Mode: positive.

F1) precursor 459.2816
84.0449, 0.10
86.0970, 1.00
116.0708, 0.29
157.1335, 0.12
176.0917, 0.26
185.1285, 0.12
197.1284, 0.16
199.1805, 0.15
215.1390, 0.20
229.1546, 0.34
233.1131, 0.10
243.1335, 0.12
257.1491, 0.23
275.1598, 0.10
Ion formula probably C21H39N4O7+. RT 4.4 min.
Assigned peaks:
  84.0449 C4H6NO+
  86.0970 C5H12N+
  116.0708 C5H10NO2+
  157.1335 C8H17N2O+
  176.0917 C7H14NO4+
  185.1285 C9H17N2O2+
  197.1284 C10H17N2O2+
  199.1805 C11H23N2O+
  215.1390 C10H19N2O3+
  229.1546 C11H21N2O3+
  233.1131 C9H17N2O5+
  243.1335 C11H19N2O4+
  257.1491 C12H21N2O4+
  275.1598 C12H23N2O5+

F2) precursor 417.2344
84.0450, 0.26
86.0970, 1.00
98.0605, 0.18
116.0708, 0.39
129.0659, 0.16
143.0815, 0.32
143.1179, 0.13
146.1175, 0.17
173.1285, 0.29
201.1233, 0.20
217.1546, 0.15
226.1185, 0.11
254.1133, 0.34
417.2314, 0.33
Ion C18H33N4O7+, likely [M+H]+ of C18H32N4O7; structure open. RT 4.3 min.
Assigned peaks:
  84.0450 C4H6NO+
  86.0970 C5H12N+
  98.0605 C5H8NO+
  116.0708 C5H10NO2+
  129.0659 C5H9N2O2+
  143.0815 C6H11N2O2+
  143.1179 C7H15N2O+
  146.1175 C7H16NO2+
  173.1285 C8H17N2O2+
  201.1233 C9H17N2O3+
  217.1546 C10H21N2O3+
  226.1185 C10H16N3O3+
  254.1133 C11H16N3O4+
  417.2314 C18H33N4O7+ (precursor)

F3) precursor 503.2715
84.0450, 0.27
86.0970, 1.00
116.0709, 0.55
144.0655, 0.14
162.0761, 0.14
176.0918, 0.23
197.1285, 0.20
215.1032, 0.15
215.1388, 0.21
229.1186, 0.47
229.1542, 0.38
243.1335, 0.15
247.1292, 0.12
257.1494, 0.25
Ion C22H39N4O9+, likely [M+H]+ of C22H38N4O9; structure open. A better scan would help confirm this. RT 4.1 min.
Structure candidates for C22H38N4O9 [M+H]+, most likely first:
  CC(C)CC(N)C(=O)NC(CCC(=O)O)C(=O)NC(CCC(=O)O)C(=O)NC(CC(C)C)C(=O)O, p=0.24
  something else, p=0.76
Assigned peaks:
  84.0450 C4H6NO+
  86.0970 C5H12N+
  116.0709 C5H10NO2+
  144.0655 C6H10NO3+
  162.0761 C6H12NO4+
  176.0918 C7H14NO4+
  197.1285 C10H17N2O2+
  215.1032 C9H15N2O4+
  215.1388 C10H19N2O3+
  229.1186 C10H17N2O4+
  229.1542 C11H21N2O3+
  243.1335 C11H19N2O4+
  247.1292 C10H19N2O5+
  257.1494 C12H21N2O4+

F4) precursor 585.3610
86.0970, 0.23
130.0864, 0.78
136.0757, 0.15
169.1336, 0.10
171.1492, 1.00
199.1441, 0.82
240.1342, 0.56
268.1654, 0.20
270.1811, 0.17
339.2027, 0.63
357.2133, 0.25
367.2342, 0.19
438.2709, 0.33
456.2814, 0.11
Small ions: 171.1492 C9H19N2O+, 169.1336 C9H17N2O+, 136.0757 C8H10NO+, 130.0864 C6H12NO2+, 86.0970 C5H12N+. Often a marker: 86.0970 (leucine or isoleucine immonium); isomers are possible. Formula candidates: C27H49N6O8+ (score 0.24, explains 100%). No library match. RT 4.2 min.

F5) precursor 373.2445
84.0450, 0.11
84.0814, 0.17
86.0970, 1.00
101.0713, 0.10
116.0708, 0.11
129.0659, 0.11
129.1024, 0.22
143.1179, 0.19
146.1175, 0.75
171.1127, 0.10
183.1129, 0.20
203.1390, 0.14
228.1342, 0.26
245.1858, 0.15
Ion C17H33N4O5+, likely [M+H]+ of C17H32N4O5; structure open. RT 4.4 min.
Assigned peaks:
  84.0450 C4H6NO+
  84.0814 C5H10N+
  86.0970 C5H12N+
  101.0713 C4H9N2O+
  116.0708 C5H10NO2+
  129.0659 C5H9N2O2+
  129.1024 C6H13N2O+
  143.1179 C7H15N2O+
  146.1175 C7H16NO2+
  171.1127 C8H15N2O2+
  183.1129 C9H15N2O2+
  203.1390 C9H19N2O3+
  228.1342 C10H18N3O3+
  245.1858 C12H25N2O3+

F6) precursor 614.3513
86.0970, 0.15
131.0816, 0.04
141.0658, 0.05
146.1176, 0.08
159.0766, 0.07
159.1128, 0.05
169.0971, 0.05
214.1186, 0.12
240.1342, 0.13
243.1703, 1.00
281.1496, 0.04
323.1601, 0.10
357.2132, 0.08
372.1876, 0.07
Small ions: 159.0766 C6H11N2O3+, 146.1176 C7H16NO2+, 86.0970 C5H12N+. Formula: undetermined. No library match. RT 4.3 min.

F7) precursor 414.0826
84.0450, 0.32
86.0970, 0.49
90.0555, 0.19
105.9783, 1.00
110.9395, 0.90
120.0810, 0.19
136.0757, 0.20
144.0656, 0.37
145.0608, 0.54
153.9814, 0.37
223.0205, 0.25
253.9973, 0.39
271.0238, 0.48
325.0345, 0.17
Ion C13H24N3O6S3+, likely [M+H]+ of C13H23N3O6S3; structure open. RT 4.2 min.
Structure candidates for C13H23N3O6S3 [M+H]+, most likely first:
  COC(=O)CNC(=O)C(CSSSC)NC(=O)CCC(N)C(=O)OC (in silico), p=0.14
  something else, p=0.86
Assigned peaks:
  84.0450 C4H6NO+
  86.0970 C5H12N+
  90.0555 C3H8NO2+
  105.9783 C2H4NS2+
  120.0810 C8H10N+
  136.0757 C8H10NO+
  144.0656 C6H10NO3+
  145.0608 C5H9N2O3+
  153.9814 C2H4NO5S+
  223.0205 C6H11N2O3S2+
  253.9973 C7H12NO3S3+
  271.0238 C7H15N2O3S3+
  325.0345 C10H17N2O4S3+ loss of C3H7NO2

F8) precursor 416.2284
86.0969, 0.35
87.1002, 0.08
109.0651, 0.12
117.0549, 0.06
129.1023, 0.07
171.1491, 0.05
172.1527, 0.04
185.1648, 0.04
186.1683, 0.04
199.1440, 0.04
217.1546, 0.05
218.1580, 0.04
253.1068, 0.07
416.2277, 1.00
Small ions: 171.1491 C9H19N2O+, 129.1023 C6H13N2O+, 117.0549 C5H9O3+, 109.0651 C7H9O+, 86.0969 C5H12N+. Often a marker: 86.0969 (leucine or isoleucine immonium); isomers are possible. Formula: undetermined. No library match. RT 4.2 min.

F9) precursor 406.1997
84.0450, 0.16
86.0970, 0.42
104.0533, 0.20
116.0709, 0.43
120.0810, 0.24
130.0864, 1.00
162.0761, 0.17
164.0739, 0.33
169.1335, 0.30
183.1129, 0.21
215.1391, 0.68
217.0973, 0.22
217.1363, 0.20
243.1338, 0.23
Ion C17H32N3O6S+, likely [M+H]+ of C17H31N3O6S; structure open. A better scan would help confirm this. RT 4.2 min.
Assigned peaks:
  84.0450 C4H6NO+
  86.0970 C5H12N+
  104.0533 C4H10NS+
  116.0709 C5H10NO2+
  120.0810 C8H10N+
  130.0864 C6H12NO2+
  162.0761 C6H12NO4+
  164.0739 C6H14NO2S+
  169.1335 C9H17N2O+
  183.1129 C9H15N2O2+
  215.1391 C10H19N2O3+
  217.0973 C12H13N2O2+
  217.1363 C10H21N2OS+
  243.1338 C11H19N2O4+

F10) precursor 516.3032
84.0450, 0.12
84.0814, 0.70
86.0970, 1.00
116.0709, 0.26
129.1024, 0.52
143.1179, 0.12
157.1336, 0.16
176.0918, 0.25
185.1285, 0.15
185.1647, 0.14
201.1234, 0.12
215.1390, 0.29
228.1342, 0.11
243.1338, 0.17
Ion formula probably C23H42N5O8+. A better scan would help confirm this. RT 4.3 min.
Assigned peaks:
  84.0450 C4H6NO+
  84.0814 C5H10N+
  86.0970 C5H12N+
  116.0709 C5H10NO2+
  129.1024 C6H13N2O+
  143.1179 C7H15N2O+
  157.1336 C8H17N2O+
  176.0918 C7H14NO4+
  185.1285 C9H17N2O2+
  185.1647 C10H21N2O+
  201.1234 C9H17N2O3+
  215.1390 C10H19N2O3+
  228.1342 C10H18N3O3+
  243.1338 C11H19N2O4+

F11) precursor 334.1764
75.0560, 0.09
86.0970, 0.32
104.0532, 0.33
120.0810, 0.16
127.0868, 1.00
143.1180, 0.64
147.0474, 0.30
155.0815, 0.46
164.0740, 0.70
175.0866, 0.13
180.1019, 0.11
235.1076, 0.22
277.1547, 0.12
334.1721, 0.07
Ion formula probably C17H24N3O4+. RT 4.1 min.
Structure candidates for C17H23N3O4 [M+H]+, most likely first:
  COC(=O)C(Cc1ccccc1)NC(=O)C1CCCN1C(=O)CN (in silico), p=0.12
  something else, p=0.88
Assigned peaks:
  75.0560 C2H7N2O+
  86.0970 C5H12N+
  120.0810 C8H10N+
  127.0868 C6H11N2O+
  143.1180 C7H15N2O+
  155.0815 C7H11N2O2+
  175.0866 C10H11N2O+
  180.1019 C10H14NO2+
  235.1076 C12H15N2O3+ loss of C5H9NO
  277.1547 C15H21N2O3+ loss of C2H3NO

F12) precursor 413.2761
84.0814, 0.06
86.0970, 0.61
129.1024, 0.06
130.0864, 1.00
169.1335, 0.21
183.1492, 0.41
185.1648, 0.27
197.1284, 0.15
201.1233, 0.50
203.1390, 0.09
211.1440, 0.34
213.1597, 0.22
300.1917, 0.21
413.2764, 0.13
Ion formula probably C20H37N4O5+. RT 4.1 min.
Assigned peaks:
  84.0814 C5H10N+
  86.0970 C5H12N+
  129.1024 C6H13N2O+
  130.0864 C6H12NO2+
  169.1335 C9H17N2O+
  183.1492 C10H19N2O+
  185.1648 C10H21N2O+
  197.1284 C10H17N2O2+
  201.1233 C9H17N2O3+
  203.1390 C9H19N2O3+
  211.1440 C11H19N2O2+
  213.1597 C11H21N2O2+
  300.1917 C14H26N3O4+
  413.2764 C20H37N4O5+ (precursor)

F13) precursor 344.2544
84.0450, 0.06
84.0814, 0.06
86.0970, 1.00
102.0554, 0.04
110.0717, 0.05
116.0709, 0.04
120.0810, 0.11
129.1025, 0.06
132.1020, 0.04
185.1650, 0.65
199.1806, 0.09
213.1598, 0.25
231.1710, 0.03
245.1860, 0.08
Tentatively Val-Leu-Ile, CCC(C)C(NC(=O)C(CC(C)C)NC(=O)C(N)C(C)C)C(=O)O or a related isomer (C17H33N3O4, [M+H]+). Likely class: Polypeptides. RT 4.3 min.
Assigned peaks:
  84.0450 C4H6NO+
  84.0814 C5H10N+
  86.0970 C5H12N+
  110.0717 C5H8N3+
  116.0709 C5H10NO2+
  120.0810 C8H10N+
  129.1025 C6H13N2O+
  185.1650 C10H21N2O+
  199.1806 C11H23N2O+
  213.1598 C11H21N2O2+
  245.1860 C12H25N2O3+ loss of C5H9NO

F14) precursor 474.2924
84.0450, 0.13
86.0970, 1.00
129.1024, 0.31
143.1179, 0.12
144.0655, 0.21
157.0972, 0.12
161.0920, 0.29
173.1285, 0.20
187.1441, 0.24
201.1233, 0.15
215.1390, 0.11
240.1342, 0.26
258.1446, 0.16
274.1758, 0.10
Ion C21H40N5O7+, likely [M+H]+ of C21H39N5O7; structure open. A better scan would help confirm this. RT 4.1 min.
Assigned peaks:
  84.0450 C4H6NO+
  86.0970 C5H12N+
  129.1024 C6H13N2O+
  143.1179 C7H15N2O+
  144.0655 C6H10NO3+
  157.0972 C7H13N2O2+
  161.0920 C6H13N2O3+
  173.1285 C8H17N2O2+
  187.1441 C9H19N2O2+
  201.1233 C9H17N2O3+
  215.1390 C10H19N2O3+
  240.1342 C11H18N3O3+
  258.1446 C11H20N3O4+
  274.1758 C12H24N3O4+

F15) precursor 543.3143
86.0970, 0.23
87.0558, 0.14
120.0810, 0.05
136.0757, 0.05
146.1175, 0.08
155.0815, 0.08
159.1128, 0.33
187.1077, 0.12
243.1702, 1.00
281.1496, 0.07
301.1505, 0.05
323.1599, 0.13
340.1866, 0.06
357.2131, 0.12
Ion formula probably C24H43N6O8+. This spectrum alone may not be enough to confirm it. RT 4.3 min.
Assigned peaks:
  86.0970 C5H12N+
  87.0558 C3H7N2O+
  120.0810 C8H10N+
  136.0757 C8H10NO+
  146.1175 C7H16NO2+
  155.0815 C7H11N2O2+
  159.1128 C7H15N2O2+
  187.1077 C8H15N2O3+
  243.1702 C12H23N2O3+
  281.1496 C14H21N2O4+
  301.1505 C12H21N4O5+
  323.1599 C16H23N2O5+
  340.1866 C16H26N3O5+
  357.2131 C16H29N4O5+

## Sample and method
Source given for the study: environmental samples
Mass spectrometer: Q Exactive
Preparation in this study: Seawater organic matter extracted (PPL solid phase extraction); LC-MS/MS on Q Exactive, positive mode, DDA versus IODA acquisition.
Material: seawater dissolved organic matter
Method: DDA acquisition, positive mode
Data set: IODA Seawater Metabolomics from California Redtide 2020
Tags: DOM, Redtide, California, IODA, DDA, LC-MS/MS
